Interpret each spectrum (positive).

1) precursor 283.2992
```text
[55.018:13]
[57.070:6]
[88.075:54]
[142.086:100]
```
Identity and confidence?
Small ions: 57.070 C4H9+, 55.018 C3H3O+. Formula: undetermined. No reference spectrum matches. Observed at 3360 s.

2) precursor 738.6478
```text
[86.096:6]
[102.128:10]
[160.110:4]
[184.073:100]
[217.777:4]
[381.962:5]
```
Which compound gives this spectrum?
Small ions: 102.128 C6H16N+, 86.096 C5H12N+. Formula: undetermined. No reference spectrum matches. Observed at 3148 s.

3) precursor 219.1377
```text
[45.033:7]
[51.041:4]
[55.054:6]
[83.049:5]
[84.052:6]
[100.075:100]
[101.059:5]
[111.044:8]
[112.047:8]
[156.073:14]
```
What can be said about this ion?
Small ions: 111.044 C6H7O2+, 101.059 C5H9O2+, 55.054 C4H7+, 45.033 C2H5O+. Formula: undetermined. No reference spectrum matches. Observed at 2928 s.

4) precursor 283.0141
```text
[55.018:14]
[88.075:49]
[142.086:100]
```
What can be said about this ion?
Small ions: 55.018 C3H3O+. Tentative formulas, best first: C7H15Cl2N2NaO2P+ (100% of fragment height). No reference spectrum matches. Observed at 3566 s.

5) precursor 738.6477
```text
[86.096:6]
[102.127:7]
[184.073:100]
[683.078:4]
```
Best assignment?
Small ions: 102.127 C6H16N+, 86.096 C5H12N+. Formula: undetermined. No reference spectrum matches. Observed at 3196 s.

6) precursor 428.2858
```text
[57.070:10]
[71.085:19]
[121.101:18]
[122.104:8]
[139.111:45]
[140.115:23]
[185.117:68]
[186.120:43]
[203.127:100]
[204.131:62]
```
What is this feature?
Small ions: 139.111 C9H15O+, 121.101 C9H13+, 71.085 C5H11+, 57.070 C4H9+. Formula: undetermined. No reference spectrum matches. Observed at 3354 s.

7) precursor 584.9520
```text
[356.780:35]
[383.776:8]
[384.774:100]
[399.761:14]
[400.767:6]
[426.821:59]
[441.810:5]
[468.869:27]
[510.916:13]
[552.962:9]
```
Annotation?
Likely inorganic or metal-containing ion. Observed at 2847 s.

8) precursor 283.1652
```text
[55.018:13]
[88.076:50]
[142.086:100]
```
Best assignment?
Ion formula probably C14H23N2O4+. Observed at 3438 s.
Assigned peaks: 55.018 C3H3O+; 88.076 C4H10NO+ (C10H13NO3 lost); 142.086 C7H12NO2+ (C7H11NO2 lost)

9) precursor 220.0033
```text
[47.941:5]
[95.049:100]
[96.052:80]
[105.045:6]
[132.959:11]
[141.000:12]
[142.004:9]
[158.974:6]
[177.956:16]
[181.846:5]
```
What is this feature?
Neutral losses: C3H6 to 177.956. Formula: undetermined. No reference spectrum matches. Observed at 3352 s.

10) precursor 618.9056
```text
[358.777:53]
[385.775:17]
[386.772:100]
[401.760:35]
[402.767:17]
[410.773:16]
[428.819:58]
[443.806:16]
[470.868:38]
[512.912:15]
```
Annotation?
Likely inorganic or metal-containing ion. Observed at 2891 s.

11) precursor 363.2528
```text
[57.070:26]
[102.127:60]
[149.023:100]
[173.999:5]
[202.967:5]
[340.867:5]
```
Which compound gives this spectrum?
Ion formula probably C22H35O4+. Observed at 3203 s.
Assigned peaks: 57.070 C4H9+; 149.023 C8H5O3+
Structure candidates for C22H34O4 [M+H]+, most likely first: 0.24 Diisoheptyl phthalate, CC(C)CCCCOC(=O)c1ccccc1C(=O)OCCCCC(C)C; 0.15 Diheptyl phthalate, CCCCCCCOC(=O)c1ccccc1C(=O)OCCCCCCC; 0.03 2-(12-methyltridecoxycarbonyl)benzoic acid, CC(C)CCCCCCCCCCCOC(=O)c1ccccc1C(=O)O; 0.58 not listed

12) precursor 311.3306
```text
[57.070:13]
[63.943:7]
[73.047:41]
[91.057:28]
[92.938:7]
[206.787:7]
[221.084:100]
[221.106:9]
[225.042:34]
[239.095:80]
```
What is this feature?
Likely siloxane background ion. Observed at 3418 s.

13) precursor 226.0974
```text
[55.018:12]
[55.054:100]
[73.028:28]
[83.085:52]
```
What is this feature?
Small ions: 83.085 C6H11+, 55.054 C4H7+, 55.018 C3H3O+. Formula: undetermined. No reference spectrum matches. Observed at 3557 s.

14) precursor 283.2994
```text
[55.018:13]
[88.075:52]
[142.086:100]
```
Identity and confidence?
Small ions: 55.018 C3H3O+. Formula: undetermined. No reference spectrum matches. Observed at 3538 s.

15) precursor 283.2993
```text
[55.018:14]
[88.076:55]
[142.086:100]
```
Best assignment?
Small ions: 55.018 C3H3O+. Formula: undetermined. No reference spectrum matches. Observed at 3242 s.

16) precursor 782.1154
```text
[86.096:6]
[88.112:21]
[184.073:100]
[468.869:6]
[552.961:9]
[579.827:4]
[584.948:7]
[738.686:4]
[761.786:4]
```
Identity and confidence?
Small ions: 88.112 C5H14N+, 86.096 C5H12N+. Formula: undetermined. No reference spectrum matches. Observed at 2907 s.

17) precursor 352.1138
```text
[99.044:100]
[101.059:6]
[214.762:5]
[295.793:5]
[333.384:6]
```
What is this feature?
Small ions: 99.044 C5H7O2+. Tentative formulas, best first: C15H18N3O7+ (52% of fragment height). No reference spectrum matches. Observed at 3481 s.

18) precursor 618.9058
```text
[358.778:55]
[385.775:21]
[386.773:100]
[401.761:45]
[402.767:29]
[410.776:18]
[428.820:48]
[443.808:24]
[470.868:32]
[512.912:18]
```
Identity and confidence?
Likely inorganic or metal-containing ion. Observed at 3079 s.

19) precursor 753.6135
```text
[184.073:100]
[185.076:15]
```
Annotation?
Tentative formulas, best first: C40H86N2O8P+ (87% of fragment height). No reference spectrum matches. Observed at 3070 s.

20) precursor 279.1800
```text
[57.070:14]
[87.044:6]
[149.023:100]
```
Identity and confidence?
Ion formula probably C13H27O6+. Observed at 2989 s.

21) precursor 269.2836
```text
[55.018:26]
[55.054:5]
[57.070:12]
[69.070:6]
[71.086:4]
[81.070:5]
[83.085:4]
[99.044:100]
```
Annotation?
Ion formula probably C18H37O+. Some main peaks are unassigned, so the spectrum may be mixed. Observed at 3154 s.

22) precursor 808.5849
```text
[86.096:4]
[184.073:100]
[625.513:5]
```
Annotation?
Ion formula probably C44H84NNaO8P+. Another ion of the same compound would help confirm this. Observed at 3059 s.
Assigned peaks: 86.096 C5H12N+

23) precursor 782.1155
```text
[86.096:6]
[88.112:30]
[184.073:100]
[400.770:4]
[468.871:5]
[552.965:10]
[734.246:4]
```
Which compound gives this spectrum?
Small ions: 88.112 C5H14N+, 86.096 C5H12N+. Formula: undetermined. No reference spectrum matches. Observed at 2977 s.

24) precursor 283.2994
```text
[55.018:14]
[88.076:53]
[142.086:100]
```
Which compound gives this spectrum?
Small ions: 55.018 C3H3O+. Formula: undetermined. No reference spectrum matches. Observed at 3090 s.

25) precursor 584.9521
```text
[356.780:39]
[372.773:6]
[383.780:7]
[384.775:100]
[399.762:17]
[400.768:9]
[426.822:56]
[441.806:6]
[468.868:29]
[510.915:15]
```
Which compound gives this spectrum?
Likely inorganic or metal-containing ion. Observed at 3060 s.

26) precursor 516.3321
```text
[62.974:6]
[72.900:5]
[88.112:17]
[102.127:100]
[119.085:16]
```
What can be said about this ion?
Tentative formulas, best first: C30H46NO6+ (80% of fragment height). Under C30H46NO6+: peaks explained: 119.085 C9H11+, 102.127 C6H16N+, 88.112 C5H14N+. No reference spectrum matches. Observed at 2850 s.

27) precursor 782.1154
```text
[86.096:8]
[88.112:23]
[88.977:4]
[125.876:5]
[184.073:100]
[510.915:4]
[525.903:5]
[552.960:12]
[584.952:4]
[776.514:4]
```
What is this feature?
Small ions: 88.112 C5H14N+, 86.096 C5H12N+. Formula: undetermined. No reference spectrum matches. Observed at 2801 s.

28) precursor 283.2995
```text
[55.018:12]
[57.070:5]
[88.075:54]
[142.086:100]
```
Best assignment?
Small ions: 57.070 C4H9+, 55.018 C3H3O+. Formula: undetermined. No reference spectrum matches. Observed at 3399 s.

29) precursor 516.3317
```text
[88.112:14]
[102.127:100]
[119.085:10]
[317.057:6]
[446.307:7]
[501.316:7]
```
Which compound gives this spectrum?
Tentative formulas, best first: C30H46NO6+ (68% of fragment height). Under C30H46NO6+: peaks explained: 119.085 C9H11+, 102.127 C6H16N+, 88.112 C5H14N+. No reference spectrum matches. Observed at 2927 s.

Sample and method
Organism: Homo sapiens
Instrument: Orbitrap Eclipse
Preparation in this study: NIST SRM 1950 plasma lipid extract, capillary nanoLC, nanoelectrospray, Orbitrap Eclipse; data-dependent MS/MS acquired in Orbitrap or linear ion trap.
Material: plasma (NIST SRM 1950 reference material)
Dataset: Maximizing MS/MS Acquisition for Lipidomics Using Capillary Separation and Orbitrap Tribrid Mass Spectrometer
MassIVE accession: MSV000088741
